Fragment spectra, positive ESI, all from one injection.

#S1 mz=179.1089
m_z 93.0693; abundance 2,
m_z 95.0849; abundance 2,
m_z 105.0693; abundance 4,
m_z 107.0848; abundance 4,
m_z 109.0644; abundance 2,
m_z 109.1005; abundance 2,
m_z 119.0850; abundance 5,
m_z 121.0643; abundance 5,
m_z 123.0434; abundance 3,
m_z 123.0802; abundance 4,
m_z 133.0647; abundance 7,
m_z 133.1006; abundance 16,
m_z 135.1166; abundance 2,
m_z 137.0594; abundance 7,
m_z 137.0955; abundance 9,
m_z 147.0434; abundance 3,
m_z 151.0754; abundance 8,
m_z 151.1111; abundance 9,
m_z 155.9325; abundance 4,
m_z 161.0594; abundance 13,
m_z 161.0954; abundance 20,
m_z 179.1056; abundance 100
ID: No formula scored well. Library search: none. tR 4.7 min.

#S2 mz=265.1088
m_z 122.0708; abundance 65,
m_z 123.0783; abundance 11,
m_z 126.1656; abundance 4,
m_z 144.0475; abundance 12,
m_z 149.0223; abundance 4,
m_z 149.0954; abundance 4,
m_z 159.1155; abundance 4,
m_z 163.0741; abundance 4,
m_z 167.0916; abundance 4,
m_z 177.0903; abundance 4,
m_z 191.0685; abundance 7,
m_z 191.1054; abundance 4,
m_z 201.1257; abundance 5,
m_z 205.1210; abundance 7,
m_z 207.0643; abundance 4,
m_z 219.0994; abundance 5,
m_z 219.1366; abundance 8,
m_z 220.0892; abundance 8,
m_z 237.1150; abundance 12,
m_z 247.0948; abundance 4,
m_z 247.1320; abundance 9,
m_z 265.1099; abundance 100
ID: Ion formula probably C12H17N4OS+. Estimated probability 0.79. tR 6.3 min.
Peak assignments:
- m/z 122.0708 C6H8N3+
- m/z 123.0783 C6H9N3+•
- m/z 144.0475 C6H10NOS+
- m/z 149.0954 C10H13O+
- m/z 167.0916 C7H11N4O+ loss of C5H6S
- m/z 205.1210 C11H15N3O+•
- m/z 219.1366 C12H17N3O+•
- m/z 220.0892 C11H14N3S+ loss of CH3NO
- m/z 237.1150 C11H17N4S+ loss of CO
- m/z 265.1099 precursor

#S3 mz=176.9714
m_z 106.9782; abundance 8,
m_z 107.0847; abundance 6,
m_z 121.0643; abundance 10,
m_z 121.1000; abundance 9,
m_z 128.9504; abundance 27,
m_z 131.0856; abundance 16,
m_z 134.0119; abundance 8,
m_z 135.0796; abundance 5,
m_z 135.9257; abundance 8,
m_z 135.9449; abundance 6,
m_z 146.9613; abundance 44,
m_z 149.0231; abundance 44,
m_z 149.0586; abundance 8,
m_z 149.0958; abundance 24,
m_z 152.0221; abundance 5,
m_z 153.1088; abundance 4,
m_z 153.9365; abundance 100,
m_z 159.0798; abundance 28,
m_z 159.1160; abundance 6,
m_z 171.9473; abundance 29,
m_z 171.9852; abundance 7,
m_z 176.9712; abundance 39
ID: Neutral losses: CH2O to 146.9613. No formula scored well. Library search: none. tR 7.2 min.

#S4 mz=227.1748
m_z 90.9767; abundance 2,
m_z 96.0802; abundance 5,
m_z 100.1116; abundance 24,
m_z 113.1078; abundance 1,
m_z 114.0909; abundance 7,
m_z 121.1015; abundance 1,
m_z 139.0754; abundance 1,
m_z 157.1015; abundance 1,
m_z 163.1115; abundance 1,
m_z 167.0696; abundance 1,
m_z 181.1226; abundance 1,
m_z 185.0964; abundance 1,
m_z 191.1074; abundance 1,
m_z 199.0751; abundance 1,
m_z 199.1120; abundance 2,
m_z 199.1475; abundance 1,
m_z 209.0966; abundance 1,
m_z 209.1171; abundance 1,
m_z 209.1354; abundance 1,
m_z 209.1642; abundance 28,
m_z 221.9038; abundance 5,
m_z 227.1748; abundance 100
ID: Ion C12H23N2O2+, likely [M+H]+ of C12H22N2O2; structure open. Estimated probability 0.90. tR 4.6 min.
Peak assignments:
- m/z 96.0802 C6H10N+
- m/z 100.1116 C6H14N+
- m/z 114.0909 C6H12NO+
- m/z 181.1226 C11H17O2+ loss of CH6N2
- m/z 209.1642 C12H21N2O+ loss of H2O
- m/z 227.1748 precursor
Structure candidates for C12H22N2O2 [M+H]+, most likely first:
- 1,8-diazacyclotetradeca-7,14-diene-7,14-diol, OC1=NCCCCCC(O)=NCCCCC1, p=0.40
- 1,8-diazacyclotetradecane-2,7-dione, O=C1CCCCC(=O)NCCCCCCN1, p=0.11
- 6-(3,4,5,6-tetrahydro-2H-azepin-7-ylamino)hexanoic acid, O=C(O)CCCCCNC1=NCCCCC1, p=0.06
- other, p=0.43

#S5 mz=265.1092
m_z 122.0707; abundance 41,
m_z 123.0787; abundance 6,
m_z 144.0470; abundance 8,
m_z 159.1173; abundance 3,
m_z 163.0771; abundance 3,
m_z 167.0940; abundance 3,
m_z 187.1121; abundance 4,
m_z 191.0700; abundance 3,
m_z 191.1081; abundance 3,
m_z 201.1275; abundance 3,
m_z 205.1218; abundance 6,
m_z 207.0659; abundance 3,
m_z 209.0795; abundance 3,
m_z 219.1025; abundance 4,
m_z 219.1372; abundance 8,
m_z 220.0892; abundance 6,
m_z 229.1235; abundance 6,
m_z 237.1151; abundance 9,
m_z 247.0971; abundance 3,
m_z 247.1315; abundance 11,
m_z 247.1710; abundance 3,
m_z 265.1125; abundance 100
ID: Ion formula probably C12H17N4OS+. Estimated probability 0.79. tR 5.7 min.
Peak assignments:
- m/z 122.0707 C6H8N3+
- m/z 123.0787 C6H9N3+•
- m/z 144.0470 C6H10NOS+
- m/z 220.0892 C11H14N3S+ loss of CH3NO
- m/z 237.1151 C11H17N4S+ loss of CO
- m/z 265.1125 precursor

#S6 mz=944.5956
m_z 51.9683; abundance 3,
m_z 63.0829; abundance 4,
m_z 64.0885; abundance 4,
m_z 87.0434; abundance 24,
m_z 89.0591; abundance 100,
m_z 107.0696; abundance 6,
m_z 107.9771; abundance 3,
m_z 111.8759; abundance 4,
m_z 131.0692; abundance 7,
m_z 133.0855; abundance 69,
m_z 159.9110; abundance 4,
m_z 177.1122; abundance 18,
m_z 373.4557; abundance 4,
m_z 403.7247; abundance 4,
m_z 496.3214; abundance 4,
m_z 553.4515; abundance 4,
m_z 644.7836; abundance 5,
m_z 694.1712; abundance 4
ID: Ion formula probably C42H90NO21+. Estimated probability 0.61. tR 5.2 min.
Peak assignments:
- m/z 87.0434 C4H7O2+
- m/z 89.0591 C4H9O2+
- m/z 107.0696 C4H11O3+
- m/z 131.0692 C6H11O3+
- m/z 133.0855 C6H13O3+
- m/z 177.1122 C8H17O4+

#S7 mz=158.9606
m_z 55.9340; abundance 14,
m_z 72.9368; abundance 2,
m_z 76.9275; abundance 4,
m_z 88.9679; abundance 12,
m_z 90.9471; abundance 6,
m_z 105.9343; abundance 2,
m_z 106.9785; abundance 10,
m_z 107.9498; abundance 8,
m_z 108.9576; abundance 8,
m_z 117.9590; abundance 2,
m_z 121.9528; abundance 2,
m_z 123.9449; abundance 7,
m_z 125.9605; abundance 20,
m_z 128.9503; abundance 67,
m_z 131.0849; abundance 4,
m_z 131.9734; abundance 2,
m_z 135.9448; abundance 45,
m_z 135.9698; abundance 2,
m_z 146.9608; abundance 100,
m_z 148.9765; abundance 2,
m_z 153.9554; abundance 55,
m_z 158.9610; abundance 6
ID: Reads as inorganic or metal-containing ion. Estimated probability 0.80. tR 6.1 min.

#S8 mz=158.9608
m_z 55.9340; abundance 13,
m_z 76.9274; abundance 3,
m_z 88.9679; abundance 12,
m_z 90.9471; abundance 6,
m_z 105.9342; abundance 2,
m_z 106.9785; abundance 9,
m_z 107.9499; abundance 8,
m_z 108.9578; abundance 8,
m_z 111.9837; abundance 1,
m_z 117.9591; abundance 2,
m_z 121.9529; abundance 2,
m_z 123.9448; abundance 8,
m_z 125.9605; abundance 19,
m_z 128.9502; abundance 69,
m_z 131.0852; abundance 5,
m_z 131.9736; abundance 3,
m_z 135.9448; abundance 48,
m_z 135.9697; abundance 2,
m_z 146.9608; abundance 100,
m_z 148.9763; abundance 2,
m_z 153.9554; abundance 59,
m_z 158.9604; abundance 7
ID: Reads as inorganic or metal-containing ion. Estimated probability 0.80. tR 5.8 min.

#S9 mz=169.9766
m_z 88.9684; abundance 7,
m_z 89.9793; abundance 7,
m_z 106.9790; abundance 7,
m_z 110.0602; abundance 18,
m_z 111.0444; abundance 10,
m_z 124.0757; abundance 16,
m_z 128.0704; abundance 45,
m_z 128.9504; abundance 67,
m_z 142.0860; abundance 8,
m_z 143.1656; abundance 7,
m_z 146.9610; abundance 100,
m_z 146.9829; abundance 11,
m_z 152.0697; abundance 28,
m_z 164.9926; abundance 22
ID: Reads as inorganic or metal-containing ion. Estimated probability 0.80. tR 6.2 min.

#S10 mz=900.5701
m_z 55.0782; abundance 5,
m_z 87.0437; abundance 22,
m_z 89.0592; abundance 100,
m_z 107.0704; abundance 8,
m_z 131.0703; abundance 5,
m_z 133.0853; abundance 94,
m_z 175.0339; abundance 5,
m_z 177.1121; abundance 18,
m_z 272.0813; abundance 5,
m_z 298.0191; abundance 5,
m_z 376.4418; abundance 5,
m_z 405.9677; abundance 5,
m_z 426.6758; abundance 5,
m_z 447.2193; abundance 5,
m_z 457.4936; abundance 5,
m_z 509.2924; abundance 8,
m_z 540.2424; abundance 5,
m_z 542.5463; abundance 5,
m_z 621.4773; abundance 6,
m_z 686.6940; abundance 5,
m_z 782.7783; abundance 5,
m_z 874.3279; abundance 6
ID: Ion formula probably C40H86NO20+. Estimated probability 0.51. tR 5.2 min.
Peak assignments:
- m/z 87.0437 C4H7O2+
- m/z 89.0592 C4H9O2+
- m/z 107.0704 C4H11O3+
- m/z 131.0703 C6H11O3+
- m/z 133.0853 C6H13O3+
- m/z 177.1121 C8H17O4+
- m/z 298.0191 C11H8NO9+
- m/z 447.2193 C21H35O10+
- m/z 542.5463 C34H72NO3+

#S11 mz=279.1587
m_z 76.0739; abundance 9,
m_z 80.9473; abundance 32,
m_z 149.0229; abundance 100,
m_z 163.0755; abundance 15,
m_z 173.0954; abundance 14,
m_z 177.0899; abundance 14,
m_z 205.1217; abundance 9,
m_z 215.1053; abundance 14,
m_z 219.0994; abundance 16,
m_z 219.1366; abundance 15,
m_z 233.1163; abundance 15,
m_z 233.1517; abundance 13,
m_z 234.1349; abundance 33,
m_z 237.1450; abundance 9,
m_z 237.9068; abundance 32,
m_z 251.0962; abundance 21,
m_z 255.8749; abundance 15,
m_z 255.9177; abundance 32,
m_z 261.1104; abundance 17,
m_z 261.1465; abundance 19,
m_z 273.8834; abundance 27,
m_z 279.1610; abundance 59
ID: Ion formula probably C16H23O4+. tR 5.7 min.

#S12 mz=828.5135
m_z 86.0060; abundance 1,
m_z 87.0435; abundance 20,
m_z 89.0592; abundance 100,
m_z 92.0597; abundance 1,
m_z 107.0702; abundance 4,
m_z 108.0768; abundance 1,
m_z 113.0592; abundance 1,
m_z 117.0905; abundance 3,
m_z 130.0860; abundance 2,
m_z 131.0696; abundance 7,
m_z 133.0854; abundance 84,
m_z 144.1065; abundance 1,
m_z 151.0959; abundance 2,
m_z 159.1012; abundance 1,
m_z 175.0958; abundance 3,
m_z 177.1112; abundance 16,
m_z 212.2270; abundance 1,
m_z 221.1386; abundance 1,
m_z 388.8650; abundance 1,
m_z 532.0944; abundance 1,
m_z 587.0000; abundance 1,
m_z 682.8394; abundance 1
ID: [M+NH4]+ of C36H74O19; best candidate, uncertain: OCCOCCOCCOCCOCCOCCOCCOCCOCCOCCOCCOCCOCCOCCOCCOCCOCCOCCO. Likely class: Organooxygen compounds. Estimated probability 0.70. tR 5.0 min.
Peak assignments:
- m/z 87.0435 C4H7O2+
- m/z 89.0592 C4H9O2+
- m/z 107.0702 C4H11O3+
- m/z 131.0696 C6H11O3+
- m/z 133.0854 C6H13O3+
- m/z 177.1112 C8H17O4+
Structure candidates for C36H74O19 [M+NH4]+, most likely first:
- OCCOCCOCCOCCOCCOCCOCCOCCOCCOCCOCCOCCOCCOCCOCCOCCOCCOCCO, p=0.70
- other, p=0.30

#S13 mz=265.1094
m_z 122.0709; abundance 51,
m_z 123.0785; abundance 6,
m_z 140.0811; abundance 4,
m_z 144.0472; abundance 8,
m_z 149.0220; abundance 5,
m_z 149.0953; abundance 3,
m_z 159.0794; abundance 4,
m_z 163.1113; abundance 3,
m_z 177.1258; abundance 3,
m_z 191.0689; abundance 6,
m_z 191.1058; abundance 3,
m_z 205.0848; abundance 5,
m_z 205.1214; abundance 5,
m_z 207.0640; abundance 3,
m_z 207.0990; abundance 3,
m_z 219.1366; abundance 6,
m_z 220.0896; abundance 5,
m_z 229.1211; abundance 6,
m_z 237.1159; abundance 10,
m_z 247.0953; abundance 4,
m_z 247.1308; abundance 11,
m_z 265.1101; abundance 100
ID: Ion formula probably C12H17N4OS+. Estimated probability 0.79. tR 6.8 min.
Peak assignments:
- m/z 122.0709 C6H8N3+
- m/z 123.0785 C6H9N3+•
- m/z 140.0811 C6H10N3O+
- m/z 144.0472 C6H10NOS+
- m/z 149.0953 C10H13O+
- m/z 205.1214 C11H15N3O+•
- m/z 219.1366 C12H17N3O+•
- m/z 220.0896 C11H14N3S+ loss of CH3NO
- m/z 237.1159 C11H17N4S+ loss of CO
- m/z 265.1101 precursor

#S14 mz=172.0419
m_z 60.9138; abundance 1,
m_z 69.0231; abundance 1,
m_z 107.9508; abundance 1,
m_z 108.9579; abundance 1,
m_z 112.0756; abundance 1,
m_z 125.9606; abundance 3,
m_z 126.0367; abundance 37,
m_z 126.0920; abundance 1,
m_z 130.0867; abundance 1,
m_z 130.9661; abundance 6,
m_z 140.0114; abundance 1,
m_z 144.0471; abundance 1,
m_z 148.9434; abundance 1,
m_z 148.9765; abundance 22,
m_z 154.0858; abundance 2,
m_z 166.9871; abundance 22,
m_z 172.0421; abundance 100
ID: Ion C7H10NO2S+, likely [M+H]+ of C7H9NO2S; structure open. tR 5.8 min.

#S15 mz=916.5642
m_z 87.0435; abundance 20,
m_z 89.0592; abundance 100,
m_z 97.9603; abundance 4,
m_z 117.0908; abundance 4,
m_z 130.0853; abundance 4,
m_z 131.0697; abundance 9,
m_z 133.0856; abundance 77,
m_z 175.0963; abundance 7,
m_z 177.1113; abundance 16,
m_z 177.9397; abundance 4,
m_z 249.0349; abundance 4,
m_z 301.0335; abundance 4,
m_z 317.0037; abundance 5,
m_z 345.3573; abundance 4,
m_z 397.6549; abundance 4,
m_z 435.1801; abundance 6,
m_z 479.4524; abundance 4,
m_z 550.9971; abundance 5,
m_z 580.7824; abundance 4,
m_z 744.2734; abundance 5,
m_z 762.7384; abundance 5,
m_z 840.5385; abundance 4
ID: Likely OCCOCCOCCOCCOCCOCCOCCOCCOCCOCCOCCOCCOCCOCCOCCOCCOCCOCCOCCOCCO (C40H82O21, [M+NH4]+). Likely class: Organooxygen compounds. Estimated probability 0.75. tR 5.0 min.
Peak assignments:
- m/z 87.0435 C4H7O2+
- m/z 89.0592 C4H9O2+ (piece *CCOCCO)
- m/z 117.0908 C6H13O2+
- m/z 131.0697 C6H11O3+
- m/z 133.0856 C6H13O3+ (piece *CCOCCOCCO)
- m/z 175.0963 C8H15O4+
- m/z 177.1113 C8H17O4+ (piece *CCOCCOCCOCCO)
- m/z 301.0335 C15H9O7+
- m/z 435.1801 C26H27O6+
Structure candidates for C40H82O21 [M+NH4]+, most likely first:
- OCCOCCOCCOCCOCCOCCOCCOCCOCCOCCOCCOCCOCCOCCOCCOCCOCCOCCOCCOCCO, p=0.75
- other, p=0.25

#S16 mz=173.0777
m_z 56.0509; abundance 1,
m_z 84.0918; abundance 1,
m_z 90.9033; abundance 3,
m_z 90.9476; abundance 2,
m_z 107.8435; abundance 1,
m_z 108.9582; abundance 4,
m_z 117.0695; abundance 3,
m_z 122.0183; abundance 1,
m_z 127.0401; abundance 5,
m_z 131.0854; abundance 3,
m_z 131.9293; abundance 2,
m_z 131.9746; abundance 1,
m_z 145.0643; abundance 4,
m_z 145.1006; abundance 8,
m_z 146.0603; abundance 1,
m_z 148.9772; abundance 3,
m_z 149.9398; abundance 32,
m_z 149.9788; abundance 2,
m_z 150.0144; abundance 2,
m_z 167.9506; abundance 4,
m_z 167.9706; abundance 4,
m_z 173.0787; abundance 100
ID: Ion formula probably C6H14NaO4+. tR 6.3 min.

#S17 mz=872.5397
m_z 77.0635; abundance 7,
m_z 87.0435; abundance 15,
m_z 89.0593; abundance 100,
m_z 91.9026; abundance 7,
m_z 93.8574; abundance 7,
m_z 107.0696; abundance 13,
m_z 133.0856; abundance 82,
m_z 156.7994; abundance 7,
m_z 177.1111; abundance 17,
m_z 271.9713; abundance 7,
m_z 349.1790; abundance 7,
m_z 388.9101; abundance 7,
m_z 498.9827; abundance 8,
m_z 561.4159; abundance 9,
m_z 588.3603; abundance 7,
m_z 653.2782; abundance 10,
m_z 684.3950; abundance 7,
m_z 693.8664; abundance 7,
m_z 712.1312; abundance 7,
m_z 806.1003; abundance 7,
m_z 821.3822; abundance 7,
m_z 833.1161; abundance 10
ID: Likely OCCOCCOCCOCCOCCOCCOCCOCCOCCOCCOCCOCCOCCOCCOCCOCCOCCOCCOCCO (C38H78O20, [M+NH4]+). Likely class: Organooxygen compounds. Estimated probability 0.72. tR 4.6 min.
Peak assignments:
- m/z 87.0435 C4H7O2+
- m/z 89.0593 C4H9O2+ (piece *CCOCCO)
- m/z 107.0696 C4H11O3+ (piece *OCCOCCO)
- m/z 133.0856 C6H13O3+ (piece *CCOCCOCCO)
- m/z 177.1111 C8H17O4+ (piece *CCOCCOCCOCCO)
- m/z 271.9713 CH6NO15+
- m/z 349.1790 C23H25O3+
Structure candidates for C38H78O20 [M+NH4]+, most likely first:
- OCCOCCOCCOCCOCCOCCOCCOCCOCCOCCOCCOCCOCCOCCOCCOCCOCCOCCOCCO, p=0.72
- other, p=0.28

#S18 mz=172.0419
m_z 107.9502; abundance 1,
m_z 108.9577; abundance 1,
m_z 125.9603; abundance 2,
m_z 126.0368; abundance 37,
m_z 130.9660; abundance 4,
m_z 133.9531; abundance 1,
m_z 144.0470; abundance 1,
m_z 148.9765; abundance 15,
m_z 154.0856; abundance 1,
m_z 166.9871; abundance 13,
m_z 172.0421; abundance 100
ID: Ion C7H10NO2S+, likely [M+H]+ of C7H9NO2S; structure open. Estimated probability 0.80. tR 4.6 min.
Peak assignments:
- m/z 126.0368 C6H8NS+ loss of CH2O2
- m/z 172.0421 precursor

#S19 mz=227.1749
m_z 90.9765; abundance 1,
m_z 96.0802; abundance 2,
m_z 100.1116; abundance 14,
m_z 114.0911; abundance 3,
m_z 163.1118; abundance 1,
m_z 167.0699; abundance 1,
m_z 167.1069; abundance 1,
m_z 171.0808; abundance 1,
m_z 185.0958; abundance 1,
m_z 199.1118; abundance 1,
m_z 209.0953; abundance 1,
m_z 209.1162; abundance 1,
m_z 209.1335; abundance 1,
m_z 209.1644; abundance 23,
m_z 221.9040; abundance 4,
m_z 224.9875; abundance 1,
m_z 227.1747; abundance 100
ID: Ion C12H23N2O2+, likely [M+H]+ of C12H22N2O2; structure open. Estimated probability 0.90. tR 5.7 min.
Peak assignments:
- m/z 96.0802 C6H10N+
- m/z 100.1116 C6H14N+
- m/z 114.0911 C6H12NO+
- m/z 209.1644 C12H21N2O+ loss of H2O
- m/z 227.1747 precursor
Structure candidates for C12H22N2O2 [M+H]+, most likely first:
- 1,8-diazacyclotetradeca-7,14-diene-7,14-diol, OC1=NCCCCCC(O)=NCCCCC1, p=0.40
- 1,8-diazacyclotetradecane-2,7-dione, O=C1CCCCC(=O)NCCCCCCN1, p=0.11
- 6-(3,4,5,6-tetrahydro-2H-azepin-7-ylamino)hexanoic acid, O=C(O)CCCCCNC1=NCCCCC1, p=0.06
- other, p=0.43

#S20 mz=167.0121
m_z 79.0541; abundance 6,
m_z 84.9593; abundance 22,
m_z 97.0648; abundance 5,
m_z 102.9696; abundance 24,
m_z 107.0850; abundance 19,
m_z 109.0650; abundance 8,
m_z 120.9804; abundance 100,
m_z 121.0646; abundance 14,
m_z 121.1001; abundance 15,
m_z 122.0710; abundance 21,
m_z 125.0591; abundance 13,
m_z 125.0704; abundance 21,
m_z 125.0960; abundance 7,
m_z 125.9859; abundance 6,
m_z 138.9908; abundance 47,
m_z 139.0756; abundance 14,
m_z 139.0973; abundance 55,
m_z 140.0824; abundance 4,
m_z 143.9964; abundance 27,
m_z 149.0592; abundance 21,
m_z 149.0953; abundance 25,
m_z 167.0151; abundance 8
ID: No formula scored well. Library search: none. tR 6.3 min.

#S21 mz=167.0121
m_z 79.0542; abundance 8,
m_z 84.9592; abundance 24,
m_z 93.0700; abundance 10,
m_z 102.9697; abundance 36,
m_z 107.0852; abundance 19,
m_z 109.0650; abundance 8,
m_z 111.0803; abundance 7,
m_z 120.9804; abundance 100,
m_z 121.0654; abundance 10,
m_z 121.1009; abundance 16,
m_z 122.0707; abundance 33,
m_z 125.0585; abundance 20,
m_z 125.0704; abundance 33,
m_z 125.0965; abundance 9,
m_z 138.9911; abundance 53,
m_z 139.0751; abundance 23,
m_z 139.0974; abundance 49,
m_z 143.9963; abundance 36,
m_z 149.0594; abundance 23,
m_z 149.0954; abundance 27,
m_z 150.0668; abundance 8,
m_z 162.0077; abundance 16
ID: No formula scored well. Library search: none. tR 6.8 min.

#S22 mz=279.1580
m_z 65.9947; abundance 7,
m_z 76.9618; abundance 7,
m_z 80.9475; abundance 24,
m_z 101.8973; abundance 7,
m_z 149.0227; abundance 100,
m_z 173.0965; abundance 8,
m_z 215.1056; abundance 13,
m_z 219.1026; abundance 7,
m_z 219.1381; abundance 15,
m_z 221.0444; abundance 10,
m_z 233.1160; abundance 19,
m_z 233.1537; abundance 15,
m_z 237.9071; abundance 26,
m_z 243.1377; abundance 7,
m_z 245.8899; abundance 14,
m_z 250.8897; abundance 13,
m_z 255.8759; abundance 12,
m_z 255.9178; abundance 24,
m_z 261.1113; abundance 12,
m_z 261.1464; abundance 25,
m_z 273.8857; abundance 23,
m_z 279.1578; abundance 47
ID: Ion C16H23O4+, likely [M+H]+ of C16H22O4; structure open. Likely class: Benzene and substituted derivatives. Estimated probability 0.77. tR 6.7 min.
Peak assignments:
- m/z 149.0227 C8H5O3+
- m/z 173.0965 C12H13O+
- m/z 215.1056 C14H15O2+ loss of C2H8O2
- m/z 219.1381 C14H19O2+ loss of C2H4O2
- m/z 233.1160 C14H17O3+ loss of C2H6O
- m/z 233.1537 C15H21O2+ loss of CH2O2
- m/z 243.1377 C16H19O2+ loss of 2 H2O
- m/z 261.1464 C16H21O3+ loss of H2O
- m/z 279.1578 precursor

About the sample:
MS platform: LTQ Orbitrap Elite
Sample: run type: blank
Study: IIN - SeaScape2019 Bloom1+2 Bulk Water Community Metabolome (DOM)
